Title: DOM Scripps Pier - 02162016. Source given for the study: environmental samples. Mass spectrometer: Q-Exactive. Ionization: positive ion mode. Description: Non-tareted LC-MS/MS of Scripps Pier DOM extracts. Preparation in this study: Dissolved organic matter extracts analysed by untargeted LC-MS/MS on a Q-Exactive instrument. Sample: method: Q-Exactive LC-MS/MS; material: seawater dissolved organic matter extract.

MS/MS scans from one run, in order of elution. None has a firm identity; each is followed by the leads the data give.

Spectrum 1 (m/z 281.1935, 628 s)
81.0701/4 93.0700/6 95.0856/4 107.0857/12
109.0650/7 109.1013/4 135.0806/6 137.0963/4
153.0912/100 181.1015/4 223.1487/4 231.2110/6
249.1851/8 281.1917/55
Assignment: Small ions: 135.0806 C9H11O+, 109.0650 C7H9O+, 107.0857 C8H11+, 93.0700 C7H9+.

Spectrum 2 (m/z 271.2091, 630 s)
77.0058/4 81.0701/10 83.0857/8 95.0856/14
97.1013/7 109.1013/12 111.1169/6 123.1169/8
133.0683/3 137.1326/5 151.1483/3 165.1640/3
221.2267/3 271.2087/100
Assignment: Likely formula C16H30OS ([M+H]+, ion C16H31OS+). (p = 0.86).
Peaks: 77.0058 C2H5OS+; 81.0701 C6H9+; 83.0857 C6H11+; 95.0856 C7H11+; 97.1013 C7H13+; 109.1013 C8H13+; 111.1169 C8H15+; 123.1169 C9H15+; 133.0683 C6H13OS+; 137.1326 C10H17+; 151.1483 C11H19+; 165.1640 C12H21+; 221.2267 C16H29+ (loss of H2OS); 271.2087 C16H31OS+ (precursor)

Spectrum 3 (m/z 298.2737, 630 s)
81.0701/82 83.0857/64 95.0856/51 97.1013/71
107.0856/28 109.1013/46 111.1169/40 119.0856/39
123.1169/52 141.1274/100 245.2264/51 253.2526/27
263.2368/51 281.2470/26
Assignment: Neutral losses: NH3 to 281.2470, H2O + NH3 to 263.2368, CH3NO to 253.2526. Tentative formulas, best first: C18H36NO2+, score 0.87. The first would be C18H32O2 as [M+NH4]+. Under C18H36NO2+: assigned ions: 281.2470 C18H33O2+, 263.2368 C18H31O+, 253.2526 C17H33O+, 245.2264 C18H29+, 141.1274 C9H17O+, 123.1169 C9H15+, 119.0856 C9H11+, 111.1169 C8H15+, 109.1013 C8H13+, 107.0856 C8H11+, 97.1013 C7H13+, 95.0856 C7H11+, 83.0857 C6H11+, 81.0701 C6H9+.

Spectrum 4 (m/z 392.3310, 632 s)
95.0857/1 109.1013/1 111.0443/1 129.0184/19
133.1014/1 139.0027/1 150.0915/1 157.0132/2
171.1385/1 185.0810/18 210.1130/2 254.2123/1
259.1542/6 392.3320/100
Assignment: Small ions: 171.1385 C10H19O2+, 157.0132 C6H5O5+, 150.0915 C9H12NO+, 129.0184 C5H5O4+.

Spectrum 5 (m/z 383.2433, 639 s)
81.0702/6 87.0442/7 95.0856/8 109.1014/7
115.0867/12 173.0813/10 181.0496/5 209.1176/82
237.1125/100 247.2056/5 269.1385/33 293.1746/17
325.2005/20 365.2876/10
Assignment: Tentative formulas, best first: C21H35O6+, score 0.79. Under C21H35O6+: assigned ions: 325.2005 C18H29O5+, 293.1746 C17H25O4+, 269.1385 C14H21O5+, 247.2056 C17H27O+, 237.1125 C13H17O4+, 209.1176 C12H17O3+, 181.0496 C9H9O4+, 173.0813 C8H13O4+, 109.1014 C8H13+, 95.0856 C7H11+, 87.0442 C4H7O2+, 81.0702 C6H9+.

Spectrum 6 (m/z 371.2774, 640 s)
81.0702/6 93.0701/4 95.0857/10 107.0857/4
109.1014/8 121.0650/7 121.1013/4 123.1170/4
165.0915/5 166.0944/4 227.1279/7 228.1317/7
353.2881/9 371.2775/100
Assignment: Likely formula C19H40O5 ([M+Na]+, ion C19H40NaO5+). Class: Organooxygen compounds. Another ion of the same compound would help confirm this. (p = 0.88).
Peaks: 81.0702 C6H9+; 93.0701 C7H9+; 95.0857 C7H11+; 107.0857 C8H11+; 109.1014 C8H13+; 121.0650 C8H9O+; 121.1013 C9H13+; 123.1170 C9H15+; 371.2775 C19H40NaO5+ (precursor)

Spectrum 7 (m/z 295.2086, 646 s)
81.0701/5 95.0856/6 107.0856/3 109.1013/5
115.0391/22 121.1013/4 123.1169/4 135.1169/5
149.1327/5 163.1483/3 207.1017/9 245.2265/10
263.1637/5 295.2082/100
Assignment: Small ions: 163.1483 C12H19+, 149.1327 C11H17+, 135.1169 C10H15+, 123.1169 C9H15+, 121.1013 C9H13+, 109.1013 C8H13+, 107.0856 C8H11+, 95.0856 C7H11+, 81.0701 C6H9+.

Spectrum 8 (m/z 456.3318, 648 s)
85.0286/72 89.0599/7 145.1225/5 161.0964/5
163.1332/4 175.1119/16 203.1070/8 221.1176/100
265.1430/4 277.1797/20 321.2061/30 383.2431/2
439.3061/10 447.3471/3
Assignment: Ion formula probably C25H46NO6+. (p = 0.88).
Peaks: 85.0286 C4H5O2+; 145.1225 C8H17O2+; 161.0964 C11H13O+; 163.1332 C8H19O3+; 175.1119 C12H15O+; 203.1070 C13H15O2+; 221.1176 C13H17O3+; 439.3061 C25H43O6+ (loss of NH3)

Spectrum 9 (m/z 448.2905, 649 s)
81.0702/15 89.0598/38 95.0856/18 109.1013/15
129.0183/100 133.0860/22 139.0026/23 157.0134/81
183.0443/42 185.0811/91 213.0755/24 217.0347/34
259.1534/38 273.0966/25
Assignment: Ion formula probably C22H42NO8+. (p = 0.57).
Peaks: 81.0702 C6H9+; 89.0598 C4H9O2+; 95.0856 C7H11+; 109.1013 C8H13+; 129.0183 C5H5O4+; 133.0860 C6H13O3+; 157.0134 C6H5O5+; 183.0443 C12H7O2+; 185.0811 C9H13O4+; 213.0755 C10H13O5+; 217.0347 C8H9O7+; 259.1534 C13H23O5+

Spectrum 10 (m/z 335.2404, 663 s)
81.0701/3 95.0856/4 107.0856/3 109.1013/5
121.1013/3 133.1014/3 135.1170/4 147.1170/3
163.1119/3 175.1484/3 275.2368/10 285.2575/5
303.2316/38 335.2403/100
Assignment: Small ions: 163.1119 C11H15O+, 147.1170 C11H15+, 135.1170 C10H15+, 133.1014 C10H13+, 121.1013 C9H13+, 109.1013 C8H13+, 107.0856 C8H11+, 95.0856 C7H11+, 81.0701 C6H9+.

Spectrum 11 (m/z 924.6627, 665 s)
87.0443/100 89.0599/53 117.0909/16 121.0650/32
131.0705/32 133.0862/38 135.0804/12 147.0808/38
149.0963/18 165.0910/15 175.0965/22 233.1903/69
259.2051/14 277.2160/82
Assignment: Ion formula probably C48H94NO15+. (p = 0.51).
Peaks: 87.0443 C4H7O2+; 89.0599 C4H9O2+; 117.0909 C6H13O2+; 121.0650 C8H9O+; 131.0705 C6H11O3+; 133.0862 C6H13O3+; 135.0804 C9H11O+; 147.0808 C10H11O+; 149.0963 C10H13O+; 165.0910 C10H13O2+; 175.0965 C8H15O4+; 233.1903 C16H25O+; 259.2051 C18H27O+; 277.2160 C18H29O2+

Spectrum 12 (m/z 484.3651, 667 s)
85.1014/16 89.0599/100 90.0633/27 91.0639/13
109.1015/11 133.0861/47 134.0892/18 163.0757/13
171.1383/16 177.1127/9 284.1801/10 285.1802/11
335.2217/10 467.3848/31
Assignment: Small ions: 171.1383 C10H19O2+, 133.0861 C6H13O3+, 109.1015 C8H13+, 89.0599 C4H9O2+, 85.1014 C6H13+. Possible markers: 133.0861 (polyethylene glycol unit), 89.0599 (polyethylene glycol unit).

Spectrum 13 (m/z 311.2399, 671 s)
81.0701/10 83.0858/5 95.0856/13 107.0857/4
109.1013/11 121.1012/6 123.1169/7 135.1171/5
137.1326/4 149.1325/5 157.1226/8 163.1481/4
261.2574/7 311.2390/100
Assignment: Small ions: 163.1481 C12H19+, 149.1325 C11H17+, 137.1326 C10H17+, 135.1171 C10H15+, 123.1169 C9H15+, 121.1012 C9H13+, 109.1013 C8H13+, 107.0857 C8H11+, 95.0856 C7H11+, 83.0858 C6H11+, 81.0701 C6H9+. Tentative formulas, best first: C19H35OS+, score 0.11.

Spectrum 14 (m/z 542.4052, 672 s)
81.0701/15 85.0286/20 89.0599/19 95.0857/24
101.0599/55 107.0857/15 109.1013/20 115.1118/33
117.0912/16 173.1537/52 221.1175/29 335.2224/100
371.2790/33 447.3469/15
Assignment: Ion formula probably C30H56NO7+. (p = 0.54).
Peaks: 81.0701 C6H9+; 85.0286 C4H5O2+; 95.0857 C7H11+; 101.0599 C5H9O2+; 107.0857 C8H11+; 109.1013 C8H13+; 115.1118 C7H15O+; 117.0912 C6H13O2+; 173.1537 C10H21O2+; 221.1175 C13H17O3+; 371.2790 C21H39O5+; 447.3469 C28H47O4+ (loss of C2H9NO3)

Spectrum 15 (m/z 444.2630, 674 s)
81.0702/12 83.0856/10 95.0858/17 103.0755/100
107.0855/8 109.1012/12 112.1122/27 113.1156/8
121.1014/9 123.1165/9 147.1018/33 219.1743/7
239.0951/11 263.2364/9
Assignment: Small ions: 147.1018 C7H15O3+, 123.1165 C9H15+, 121.1014 C9H13+, 112.1122 C7H14N+, 109.1012 C8H13+, 107.0855 C8H11+, 103.0755 C5H11O2+, 95.0858 C7H11+, 83.0856 C6H11+, 81.0702 C6H9+.

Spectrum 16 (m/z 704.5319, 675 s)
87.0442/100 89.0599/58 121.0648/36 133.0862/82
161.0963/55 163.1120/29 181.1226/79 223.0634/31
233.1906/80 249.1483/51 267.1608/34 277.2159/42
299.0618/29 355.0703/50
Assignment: Small ions: 163.1120 C11H15O+, 133.0862 C6H13O3+, 121.0648 C8H9O+, 89.0599 C4H9O2+, 87.0442 C4H7O2+. Possible markers: 133.0862 (polyethylene glycol unit), 89.0599 (polyethylene glycol unit).

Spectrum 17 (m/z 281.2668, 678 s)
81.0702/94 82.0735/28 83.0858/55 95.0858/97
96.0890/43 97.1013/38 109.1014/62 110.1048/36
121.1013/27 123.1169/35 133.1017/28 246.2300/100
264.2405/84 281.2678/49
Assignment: Ion formula probably C18H34NO+. What was isolated is the M+1 isotope of that ion. (p = 0.88)

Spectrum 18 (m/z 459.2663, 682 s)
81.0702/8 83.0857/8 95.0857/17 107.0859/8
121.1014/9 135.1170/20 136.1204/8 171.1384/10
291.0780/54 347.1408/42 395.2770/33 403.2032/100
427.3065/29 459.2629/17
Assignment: Neutral losses: C4H8 to 403.2032. Small ions: 171.1384 C10H19O2+, 135.1170 C10H15+, 121.1014 C9H13+, 107.0859 C8H11+, 95.0857 C7H11+, 83.0857 C6H11+, 81.0702 C6H9+. Tentative formulas, best first: C27H40O4P+, score 0.48.

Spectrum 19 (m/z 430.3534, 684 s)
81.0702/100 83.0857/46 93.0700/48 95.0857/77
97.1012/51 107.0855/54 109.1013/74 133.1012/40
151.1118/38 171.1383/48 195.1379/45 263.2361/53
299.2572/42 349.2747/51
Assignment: The ion is C24H48NO5+. This scan alone may not settle the call. (p = 0.90).
Peaks: 81.0702 C6H9+; 83.0857 C6H11+; 93.0700 C7H9+; 95.0857 C7H11+; 97.1012 C7H13+; 107.0855 C8H11+; 109.1013 C8H13+; 133.1012 C10H13+; 151.1118 C10H15O+; 171.1383 C10H19O2+; 195.1379 C12H19O2+; 349.2747 C22H37O3+ (loss of C2H11NO2)

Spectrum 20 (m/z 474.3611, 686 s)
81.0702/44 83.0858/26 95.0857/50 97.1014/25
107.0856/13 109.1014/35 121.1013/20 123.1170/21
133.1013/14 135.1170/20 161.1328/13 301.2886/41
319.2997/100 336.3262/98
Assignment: Tentative formulas, best first: C26H52NO4S+, score 0.77. The first would be C26H51NO4S as [M+H]+. Under C26H52NO4S+: peaks explained: 336.3262 C22H42NO+, 319.2997 C22H39O+, 161.1328 C12H17+, 135.1170 C10H15+, 133.1013 C10H13+, 123.1170 C9H15+, 121.1013 C9H13+, 109.1014 C8H13+, 107.0856 C8H11+, 97.1014 C7H13+, 95.0857 C7H11+, 83.0858 C6H11+, 81.0702 C6H9+.

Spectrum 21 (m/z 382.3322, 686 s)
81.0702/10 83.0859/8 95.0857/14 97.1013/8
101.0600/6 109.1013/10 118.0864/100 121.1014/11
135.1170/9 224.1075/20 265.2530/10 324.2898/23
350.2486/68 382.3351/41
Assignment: Likely formula C23H43NO3 ([M+H]+, ion C23H44NO3+). (p = 0.83).
Peaks: 81.0702 C6H9+; 83.0859 C6H11+; 95.0857 C7H11+; 97.1013 C7H13+; 101.0600 C5H9O2+; 109.1013 C8H13+; 118.0864 C5H12NO2+; 121.1014 C9H13+; 135.1170 C10H15+; 265.2530 C18H33O+; 324.2898 C20H38NO2+ (loss of C3H6O); 382.3351 C23H44NO3+ (precursor)

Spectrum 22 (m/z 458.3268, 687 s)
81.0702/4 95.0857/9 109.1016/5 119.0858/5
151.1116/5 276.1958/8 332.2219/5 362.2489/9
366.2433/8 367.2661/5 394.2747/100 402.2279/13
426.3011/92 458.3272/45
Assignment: Likely formula C28H43NO4 ([M+H]+, ion C28H44NO4+). (p = 0.71).
Peaks: 81.0702 C6H9+; 95.0857 C7H11+; 109.1016 C8H13+; 119.0858 C9H11+; 151.1116 C10H15O+; 276.1958 C17H26NO2+; 332.2219 C20H30NO3+; 362.2489 C25H32NO+ (loss of C3H12O3); 394.2747 C26H36NO2+ (loss of C2H8O2); 426.3011 C27H40NO3+ (loss of CH4O); 458.3272 C28H44NO4+ (precursor)

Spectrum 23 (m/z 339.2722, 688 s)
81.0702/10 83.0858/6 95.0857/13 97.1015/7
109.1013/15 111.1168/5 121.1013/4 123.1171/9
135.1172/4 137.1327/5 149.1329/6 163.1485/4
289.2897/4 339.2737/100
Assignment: Tentative formulas, best first: C21H39OS+, score 0.79. Under C21H39OS+: fragments: 289.2897 C21H37+, 163.1485 C12H19+, 149.1329 C11H17+, 137.1327 C10H17+, 135.1172 C10H15+, 123.1171 C9H15+, 121.1013 C9H13+, 111.1168 C8H15+, 109.1013 C8H13+, 97.1015 C7H13+, 95.0857 C7H11+, 83.0858 C6H11+, 81.0702 C6H9+.

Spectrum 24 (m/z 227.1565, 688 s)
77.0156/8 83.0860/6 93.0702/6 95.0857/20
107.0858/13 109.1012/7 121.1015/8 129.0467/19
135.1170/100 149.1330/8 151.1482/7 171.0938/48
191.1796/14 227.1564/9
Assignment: Ion formula probably C14H24Cl+. (p = 0.66).
Peaks: 77.0156 C3H6Cl+; 83.0860 C6H11+; 93.0702 C7H9+; 95.0857 C7H11+; 107.0858 C8H11+; 109.1012 C8H13+; 121.1015 C9H13+; 129.0467 C7H10Cl+ (loss of C7H14); 135.1170 C10H15+ (loss of C4H9Cl); 149.1330 C11H17+ (loss of C3H7Cl); 151.1482 C11H19+ (loss of C3H5Cl); 171.0938 C10H16Cl+ (loss of C4H8); 191.1796 C14H23+ (loss of HCl); 227.1564 C14H24Cl+ (precursor)

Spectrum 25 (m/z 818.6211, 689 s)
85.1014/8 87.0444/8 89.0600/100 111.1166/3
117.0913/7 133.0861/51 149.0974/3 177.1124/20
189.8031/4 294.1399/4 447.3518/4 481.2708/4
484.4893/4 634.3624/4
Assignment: Likely formula C41H84O14 ([M+NH4]+, ion C41H88NO14+). (p = 0.82).
Ranked candidates for C41H84O14 [M+NH4]+: CCCCCCCCCCCCCCCOCCOCCOCCOCCOCCOCCOCCOCCOCCOCCOCCOCCOCCO, p=0.50; other, p=0.50
Peaks: 85.1014 C6H13+; 87.0444 C4H7O2+; 89.0600 C4H9O2+; 117.0913 C6H13O2+; 133.0861 C6H13O3+; 177.1124 C8H17O4+

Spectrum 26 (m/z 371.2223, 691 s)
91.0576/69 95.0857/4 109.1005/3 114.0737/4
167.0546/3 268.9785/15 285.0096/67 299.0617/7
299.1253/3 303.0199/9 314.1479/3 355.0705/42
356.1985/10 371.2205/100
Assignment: Reads as siloxane background ion. (p = 0.95)

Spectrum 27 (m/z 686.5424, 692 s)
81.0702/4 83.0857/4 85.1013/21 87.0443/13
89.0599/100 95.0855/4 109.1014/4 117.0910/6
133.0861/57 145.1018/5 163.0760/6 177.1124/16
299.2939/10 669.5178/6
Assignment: [M+NH4]+ of C35H72O11; a weak lead is CCCCCCCCCCCCCCCOCCOCCOCCOCCOCCOCCOCCOCCOCCOCCO or something close to it. (p = 0.62).
Ranked candidates for C35H72O11 [M+NH4]+: CCCCCCCCCCCCCCCOCCOCCOCCOCCOCCOCCOCCOCCOCCOCCO, p=0.62; other, p=0.38
Peaks: 81.0702 C6H9+; 83.0857 C6H11+; 85.1013 C6H13+; 87.0443 C4H7O2+; 89.0599 C4H9O2+; 117.0910 C6H13O2+; 133.0861 C6H13O3+; 145.1018 C11H13+; 163.0760 C10H11O2+; 177.1124 C8H17O4+; 299.2939 C19H39O2+; 669.5178 C35H73O11+ (loss of NH3)

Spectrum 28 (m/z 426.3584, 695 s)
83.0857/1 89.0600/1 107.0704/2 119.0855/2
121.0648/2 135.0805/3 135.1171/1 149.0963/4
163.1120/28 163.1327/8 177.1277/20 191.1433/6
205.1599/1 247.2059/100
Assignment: Ion formula probably C25H48NO4+. This scan alone may not settle the call. Some main peaks are unassigned, so the spectrum may be mixed.

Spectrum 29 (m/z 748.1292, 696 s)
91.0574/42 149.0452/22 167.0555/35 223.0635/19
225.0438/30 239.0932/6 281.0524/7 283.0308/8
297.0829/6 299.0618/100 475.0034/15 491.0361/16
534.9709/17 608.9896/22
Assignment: Reads as siloxane background ion. (p = 0.95)
